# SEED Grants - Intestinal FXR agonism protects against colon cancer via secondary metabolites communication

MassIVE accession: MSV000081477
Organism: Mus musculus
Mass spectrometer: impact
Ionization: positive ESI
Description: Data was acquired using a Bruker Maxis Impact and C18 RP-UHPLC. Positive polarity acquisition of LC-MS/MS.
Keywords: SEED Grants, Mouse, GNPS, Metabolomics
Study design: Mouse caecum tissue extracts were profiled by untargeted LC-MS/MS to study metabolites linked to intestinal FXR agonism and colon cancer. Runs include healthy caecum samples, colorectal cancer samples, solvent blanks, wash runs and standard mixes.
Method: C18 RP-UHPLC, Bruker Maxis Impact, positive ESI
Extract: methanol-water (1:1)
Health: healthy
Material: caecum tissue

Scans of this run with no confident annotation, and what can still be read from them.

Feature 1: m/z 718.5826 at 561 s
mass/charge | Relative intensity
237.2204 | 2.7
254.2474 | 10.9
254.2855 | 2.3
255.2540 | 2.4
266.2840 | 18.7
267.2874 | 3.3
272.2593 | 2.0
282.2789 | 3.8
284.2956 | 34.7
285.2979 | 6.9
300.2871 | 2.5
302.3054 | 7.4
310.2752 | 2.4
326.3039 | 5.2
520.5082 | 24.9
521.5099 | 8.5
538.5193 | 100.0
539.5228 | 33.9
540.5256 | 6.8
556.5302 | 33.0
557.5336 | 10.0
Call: Main product ions: 538.5193 C34H68NO3+, 284.2956 C18H38NO+. Likely the lipid HexCer 34:0;O3 (C40H79NO9, [M+H]+).

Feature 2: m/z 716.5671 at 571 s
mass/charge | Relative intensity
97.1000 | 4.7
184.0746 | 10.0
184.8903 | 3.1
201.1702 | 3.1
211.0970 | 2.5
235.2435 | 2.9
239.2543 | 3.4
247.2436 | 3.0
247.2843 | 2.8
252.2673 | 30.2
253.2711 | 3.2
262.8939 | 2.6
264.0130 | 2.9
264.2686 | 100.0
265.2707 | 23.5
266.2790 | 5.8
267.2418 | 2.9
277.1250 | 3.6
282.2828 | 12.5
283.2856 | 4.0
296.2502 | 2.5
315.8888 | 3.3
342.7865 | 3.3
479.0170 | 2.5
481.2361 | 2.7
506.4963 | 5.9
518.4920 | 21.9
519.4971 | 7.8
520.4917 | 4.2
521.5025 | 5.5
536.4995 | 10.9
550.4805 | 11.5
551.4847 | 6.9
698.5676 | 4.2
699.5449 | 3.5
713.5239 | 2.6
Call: Likely the lipid HexCer 34:1;O3 (C40H77NO9, [M+H]+). This scan alone may not settle the call.

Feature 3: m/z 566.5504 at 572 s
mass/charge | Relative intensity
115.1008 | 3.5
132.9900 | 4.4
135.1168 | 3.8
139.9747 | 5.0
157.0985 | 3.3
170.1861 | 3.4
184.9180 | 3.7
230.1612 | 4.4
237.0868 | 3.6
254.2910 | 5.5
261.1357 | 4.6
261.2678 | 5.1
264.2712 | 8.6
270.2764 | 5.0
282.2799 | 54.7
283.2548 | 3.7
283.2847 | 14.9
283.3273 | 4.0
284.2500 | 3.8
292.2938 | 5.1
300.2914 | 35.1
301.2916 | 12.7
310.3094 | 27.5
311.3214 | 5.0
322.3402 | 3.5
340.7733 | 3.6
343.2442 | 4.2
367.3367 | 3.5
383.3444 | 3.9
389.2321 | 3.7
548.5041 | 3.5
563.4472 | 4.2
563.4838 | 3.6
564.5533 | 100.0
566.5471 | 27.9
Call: Peaks explained: 310.3094 C20H40NO+, 282.2799 C18H36NO+. Best ion formula, uncertain: C36H72NO3+.

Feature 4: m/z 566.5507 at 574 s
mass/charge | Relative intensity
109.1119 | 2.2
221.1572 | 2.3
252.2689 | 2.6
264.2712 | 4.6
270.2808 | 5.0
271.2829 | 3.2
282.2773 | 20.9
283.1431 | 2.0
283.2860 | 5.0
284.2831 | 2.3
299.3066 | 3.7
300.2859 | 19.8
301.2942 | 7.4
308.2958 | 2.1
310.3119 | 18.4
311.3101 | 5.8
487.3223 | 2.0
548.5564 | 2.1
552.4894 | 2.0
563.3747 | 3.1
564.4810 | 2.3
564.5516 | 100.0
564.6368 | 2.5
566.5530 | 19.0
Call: Best ion formula, uncertain: C36H72NO3+.

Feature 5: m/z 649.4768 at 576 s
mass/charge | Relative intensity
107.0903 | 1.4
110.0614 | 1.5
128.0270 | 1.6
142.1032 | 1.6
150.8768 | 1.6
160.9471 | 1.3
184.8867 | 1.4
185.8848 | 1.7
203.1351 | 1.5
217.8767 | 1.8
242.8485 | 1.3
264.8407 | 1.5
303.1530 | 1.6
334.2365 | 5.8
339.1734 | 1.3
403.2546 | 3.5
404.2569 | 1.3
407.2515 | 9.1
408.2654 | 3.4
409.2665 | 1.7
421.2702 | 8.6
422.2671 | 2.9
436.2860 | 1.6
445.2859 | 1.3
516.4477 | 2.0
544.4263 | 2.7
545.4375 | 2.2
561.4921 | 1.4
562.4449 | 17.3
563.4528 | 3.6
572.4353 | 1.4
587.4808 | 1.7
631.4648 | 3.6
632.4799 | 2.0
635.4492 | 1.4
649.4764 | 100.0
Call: Likely formula C35H66N2O7 ([M+Na]+, ion C35H66N2NaO7+). Likely class: Carboxylic acids and derivatives. This scan alone may not settle the call.
Possible structures for C35H66N2O7 [M+Na]+ (probability): CCCCCCCCCCCCCCC(=O)OC(CCCCCCC)CCCCCCC(=O)NCC(=O)NC(CO)C(=O)O (8%) | CC(C)CCCCCCCCCCCC(=O)OC(CCCCCCCCCC(C)C)CC(=O)NCC(=O)NC(CO)C(=O)O (in silico) (6%) | NAGlySer 14:0/16:0, CCCCCCCCCCCCCC(=O)OC(CCCCCCCC)CCCCCCC(=O)NCC(=O)NC(CO)C(=O)O (6%) | CC(C)CCCCCCCCCCC(=O)OC(CCCCCCCCCCC(C)C)CC(=O)NCC(=O)NC(CO)C(=O)O (in silico) (4%) | something else (76%)

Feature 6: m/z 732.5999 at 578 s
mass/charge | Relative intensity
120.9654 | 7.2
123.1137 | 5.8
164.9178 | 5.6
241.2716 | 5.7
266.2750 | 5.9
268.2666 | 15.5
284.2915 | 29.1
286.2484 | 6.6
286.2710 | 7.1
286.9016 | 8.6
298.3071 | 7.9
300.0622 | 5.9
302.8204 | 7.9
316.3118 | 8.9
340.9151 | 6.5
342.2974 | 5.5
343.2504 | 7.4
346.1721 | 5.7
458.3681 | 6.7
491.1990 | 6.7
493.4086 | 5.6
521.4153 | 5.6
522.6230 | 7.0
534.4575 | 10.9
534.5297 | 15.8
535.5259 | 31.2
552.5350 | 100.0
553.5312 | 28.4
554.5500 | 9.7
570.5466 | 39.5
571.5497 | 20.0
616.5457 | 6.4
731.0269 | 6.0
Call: Likely formula C41H81NO9 ([M+H]+, ion C41H82NO9+). This scan alone may not settle the call.

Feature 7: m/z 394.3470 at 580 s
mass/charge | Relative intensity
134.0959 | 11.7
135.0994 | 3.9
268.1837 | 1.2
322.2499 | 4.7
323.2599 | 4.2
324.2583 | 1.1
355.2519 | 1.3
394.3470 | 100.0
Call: Likely formula C28H43N ([M+H]+, ion C28H44N+). This scan alone may not settle the call.
Possible structures for C28H43N [M+H]+ (probability): DODPA, CC(C)(C)CC(C)(C)c1ccc(Nc2ccc(C(C)(C)CC(C)(C)C)cc2)cc1 (30%) | CCC(C)CC(C)(C)c1ccc(Nc2ccc(C(C)(C)CC(C)(C)C)cc2)cc1 (4%) | something else (66%)

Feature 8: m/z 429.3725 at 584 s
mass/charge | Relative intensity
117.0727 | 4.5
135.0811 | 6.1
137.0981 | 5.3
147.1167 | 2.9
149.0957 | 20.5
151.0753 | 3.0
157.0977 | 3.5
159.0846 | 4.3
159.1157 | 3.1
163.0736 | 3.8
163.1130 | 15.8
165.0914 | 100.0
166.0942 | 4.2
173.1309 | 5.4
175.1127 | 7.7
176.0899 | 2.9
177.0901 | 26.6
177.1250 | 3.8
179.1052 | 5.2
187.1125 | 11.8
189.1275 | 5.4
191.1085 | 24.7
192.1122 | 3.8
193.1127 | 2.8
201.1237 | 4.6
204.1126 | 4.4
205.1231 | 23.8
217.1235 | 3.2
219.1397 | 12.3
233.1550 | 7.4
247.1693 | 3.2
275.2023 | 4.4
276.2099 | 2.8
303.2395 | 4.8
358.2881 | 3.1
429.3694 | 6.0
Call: Ion formula C29H49O2+; adduct and structure open. This scan alone may not settle the call.

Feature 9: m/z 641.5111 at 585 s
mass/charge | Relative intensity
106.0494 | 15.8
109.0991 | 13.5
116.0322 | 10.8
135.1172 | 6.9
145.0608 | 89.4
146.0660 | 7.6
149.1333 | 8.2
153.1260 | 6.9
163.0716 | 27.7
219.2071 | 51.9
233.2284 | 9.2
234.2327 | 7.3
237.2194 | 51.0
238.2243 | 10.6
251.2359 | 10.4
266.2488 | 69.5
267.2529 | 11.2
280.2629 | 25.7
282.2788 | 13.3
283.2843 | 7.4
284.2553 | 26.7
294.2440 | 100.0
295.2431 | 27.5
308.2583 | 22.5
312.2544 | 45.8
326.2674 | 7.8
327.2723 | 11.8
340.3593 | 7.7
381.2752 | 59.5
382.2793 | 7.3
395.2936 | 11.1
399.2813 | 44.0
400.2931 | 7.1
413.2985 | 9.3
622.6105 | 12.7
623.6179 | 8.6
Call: Fragments: 381.2752 C21H37N2O4+, 312.2544 C18H34NO3+, 266.2488 C17H32NO+, 219.2071 C11H27N2O2+, 163.0716 C5H11N2O4+, 145.0608 C5H9N2O3+. Ion formula C36H69N2O7+; adduct and structure open. Likely class: Carboxylic acids and derivatives.

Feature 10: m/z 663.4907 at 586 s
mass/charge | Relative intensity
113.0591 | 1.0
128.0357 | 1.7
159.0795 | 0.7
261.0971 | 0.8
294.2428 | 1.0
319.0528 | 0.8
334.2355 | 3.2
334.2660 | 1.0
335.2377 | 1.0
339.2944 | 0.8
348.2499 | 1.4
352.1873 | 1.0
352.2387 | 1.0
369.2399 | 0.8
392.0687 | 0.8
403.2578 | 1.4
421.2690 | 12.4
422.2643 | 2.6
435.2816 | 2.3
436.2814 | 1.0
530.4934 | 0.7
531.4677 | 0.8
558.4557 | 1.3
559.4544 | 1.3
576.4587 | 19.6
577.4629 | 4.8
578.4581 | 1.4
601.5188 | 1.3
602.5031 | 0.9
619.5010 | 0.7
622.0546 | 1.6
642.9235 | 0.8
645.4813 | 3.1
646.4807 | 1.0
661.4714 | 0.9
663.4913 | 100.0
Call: Assigned ions: 645.4813 C36H66N2NaO6+, 435.2816 C22H40N2NaO5+. Tentatively Topostin D (D640), CCCCCCCCCCCCCC(CC(=O)NCC(=O)NC(CO)C(=O)O)OC(=O)CCCCCCCCCCCC(C)C or a related isomer (C36H68N2O7, [M+Na]+). Likely class: Carboxylic acids and derivatives.
Possible structures for C36H68N2O7 [M+Na]+ (probability): CC(C)CCCCCCCCCCCC(=O)OC(CCCCCCCCCCC(C)C)CC(=O)NCC(=O)NC(CO)C(=O)O (30%) | Topostin D (D640), CCCCCCCCCCCCCC(CC(=O)NCC(=O)NC(CO)C(=O)O)OC(=O)CCCCCCCCCCCC(C)C (11%) | NAGlySer 15:0/16:0, CCCCCCCCCCCCCCC(=O)OC(CCCCCCCC)CCCCCCC(=O)NCC(=O)NC(CO)C(=O)O (4%) | CC(C)CCCCCCCCCCCC(CC(=O)NCC(=O)NC(CO)C(=O)O)OC(=O)CCCCCCCCCCC(C)C (in silico) (3%) | something else (52%)

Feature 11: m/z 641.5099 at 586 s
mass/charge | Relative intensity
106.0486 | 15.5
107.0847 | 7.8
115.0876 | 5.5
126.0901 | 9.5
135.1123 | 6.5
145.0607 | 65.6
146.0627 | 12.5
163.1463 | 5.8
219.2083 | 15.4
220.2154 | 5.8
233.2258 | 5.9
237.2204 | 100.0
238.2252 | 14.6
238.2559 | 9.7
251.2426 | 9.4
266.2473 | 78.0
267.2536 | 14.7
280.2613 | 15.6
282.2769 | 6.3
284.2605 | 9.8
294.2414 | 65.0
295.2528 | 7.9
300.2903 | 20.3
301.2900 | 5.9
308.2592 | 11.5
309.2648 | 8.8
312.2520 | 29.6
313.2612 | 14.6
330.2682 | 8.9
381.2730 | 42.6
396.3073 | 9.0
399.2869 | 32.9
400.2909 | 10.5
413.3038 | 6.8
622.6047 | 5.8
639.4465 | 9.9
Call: Main product ions: 294.2414 C18H32NO2+, 266.2473 C17H32NO+, 237.2204 C16H29O+, 145.0607 C5H9N2O3+. Likely formula C36H68N2O7 ([M+H]+, ion C36H69N2O7+). Likely class: Carboxylic acids and derivatives.
Possible structures for C36H68N2O7 [M+H]+ (probability): CC(C)CCCCCCCCCCCC(=O)OC(CCCCCCCCCCC(C)C)CC(=O)NCC(=O)NC(CO)C(=O)O (9%) | Topostin D (D640), CCCCCCCCCCCCCC(CC(=O)NCC(=O)NC(CO)C(=O)O)OC(=O)CCCCCCCCCCCC(C)C (9%) | NAGlySer 15:0/16:0, CCCCCCCCCCCCCCC(=O)OC(CCCCCCCC)CCCCCCC(=O)NCC(=O)NC(CO)C(=O)O (5%) | something else (77%)

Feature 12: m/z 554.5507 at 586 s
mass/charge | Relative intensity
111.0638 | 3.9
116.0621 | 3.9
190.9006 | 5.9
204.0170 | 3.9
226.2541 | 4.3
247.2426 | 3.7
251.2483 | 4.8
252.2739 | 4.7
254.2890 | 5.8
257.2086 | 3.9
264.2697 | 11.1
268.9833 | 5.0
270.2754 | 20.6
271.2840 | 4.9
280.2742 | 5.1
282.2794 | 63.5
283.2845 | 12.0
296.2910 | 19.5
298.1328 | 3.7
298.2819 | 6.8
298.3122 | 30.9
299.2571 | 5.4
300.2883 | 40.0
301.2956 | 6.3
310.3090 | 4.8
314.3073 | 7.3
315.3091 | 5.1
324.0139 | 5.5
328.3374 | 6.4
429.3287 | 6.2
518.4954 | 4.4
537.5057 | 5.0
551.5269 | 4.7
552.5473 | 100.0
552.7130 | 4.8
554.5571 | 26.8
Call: Fragment formulas: 310.3090 C20H40NO+, 300.2883 C18H38NO2+, 299.2571 C18H35O3+, 282.2794 C18H36NO+. Best ion formula, uncertain: C35H72NO3+.

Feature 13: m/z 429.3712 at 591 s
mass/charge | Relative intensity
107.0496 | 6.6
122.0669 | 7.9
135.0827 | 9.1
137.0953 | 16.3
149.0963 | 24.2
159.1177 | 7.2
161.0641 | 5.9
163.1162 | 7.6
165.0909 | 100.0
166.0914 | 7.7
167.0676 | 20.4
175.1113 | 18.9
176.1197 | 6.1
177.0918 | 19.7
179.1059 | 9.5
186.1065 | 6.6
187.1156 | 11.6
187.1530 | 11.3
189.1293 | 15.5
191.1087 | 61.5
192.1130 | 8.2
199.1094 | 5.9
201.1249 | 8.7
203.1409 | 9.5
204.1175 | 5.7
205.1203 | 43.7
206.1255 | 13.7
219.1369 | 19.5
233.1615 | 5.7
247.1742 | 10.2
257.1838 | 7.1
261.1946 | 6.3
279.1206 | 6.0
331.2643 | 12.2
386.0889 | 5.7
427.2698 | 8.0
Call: Assigned ions: 219.1369 C14H19O2+, 165.0909 C10H13O2+, 149.0963 C10H13O+. Best ion formula, uncertain: C29H49O2+.

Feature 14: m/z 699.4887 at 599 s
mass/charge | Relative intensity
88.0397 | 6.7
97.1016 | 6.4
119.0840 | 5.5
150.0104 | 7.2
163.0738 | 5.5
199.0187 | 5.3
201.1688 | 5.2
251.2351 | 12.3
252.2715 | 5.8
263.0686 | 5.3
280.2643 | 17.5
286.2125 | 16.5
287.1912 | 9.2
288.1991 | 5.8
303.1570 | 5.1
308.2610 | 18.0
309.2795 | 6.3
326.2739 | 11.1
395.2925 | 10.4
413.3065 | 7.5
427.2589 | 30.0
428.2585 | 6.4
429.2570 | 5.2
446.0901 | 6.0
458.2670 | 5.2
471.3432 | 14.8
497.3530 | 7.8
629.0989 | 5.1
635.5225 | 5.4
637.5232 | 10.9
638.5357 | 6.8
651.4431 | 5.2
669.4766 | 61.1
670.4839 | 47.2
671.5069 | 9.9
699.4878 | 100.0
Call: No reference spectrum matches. Formula: undetermined. Losses from the precursor: CH2O to 669.4766. Fragments with one fitting formula: 97.1016 C7H13+, 88.0397 C3H6NO2+.

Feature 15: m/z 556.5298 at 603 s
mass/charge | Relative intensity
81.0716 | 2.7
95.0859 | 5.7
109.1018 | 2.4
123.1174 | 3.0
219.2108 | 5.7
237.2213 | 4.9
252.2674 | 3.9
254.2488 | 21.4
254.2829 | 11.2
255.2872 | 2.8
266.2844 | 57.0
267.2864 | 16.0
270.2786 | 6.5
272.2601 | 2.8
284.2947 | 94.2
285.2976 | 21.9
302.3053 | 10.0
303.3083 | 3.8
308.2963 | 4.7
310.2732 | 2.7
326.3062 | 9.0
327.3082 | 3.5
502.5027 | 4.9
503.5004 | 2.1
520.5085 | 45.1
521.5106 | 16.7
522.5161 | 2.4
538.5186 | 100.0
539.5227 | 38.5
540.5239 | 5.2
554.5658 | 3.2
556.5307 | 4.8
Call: Main product ions: 538.5186 C34H68NO3+, 284.2947 C18H38NO+, 266.2844 C18H36N+. Likely the lipid Cer 34:0;O3 (C34H69NO4, [M+H]+).

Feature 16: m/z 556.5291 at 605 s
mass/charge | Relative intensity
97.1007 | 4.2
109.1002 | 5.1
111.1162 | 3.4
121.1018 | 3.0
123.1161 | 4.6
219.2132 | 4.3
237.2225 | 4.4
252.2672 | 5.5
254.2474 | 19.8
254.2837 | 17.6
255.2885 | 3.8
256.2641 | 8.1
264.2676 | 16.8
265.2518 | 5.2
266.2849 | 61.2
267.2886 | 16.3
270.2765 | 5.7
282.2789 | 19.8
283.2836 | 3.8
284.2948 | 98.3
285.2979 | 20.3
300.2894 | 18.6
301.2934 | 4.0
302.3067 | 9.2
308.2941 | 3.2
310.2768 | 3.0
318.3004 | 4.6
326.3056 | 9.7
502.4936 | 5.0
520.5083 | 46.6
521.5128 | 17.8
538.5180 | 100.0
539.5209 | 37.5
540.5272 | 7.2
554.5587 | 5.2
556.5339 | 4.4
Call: Main product ions: 538.5180 C34H68NO3+, 284.2948 C18H38NO+. Likely the lipid Cer 34:0;O3 (C34H69NO4, [M+H]+).
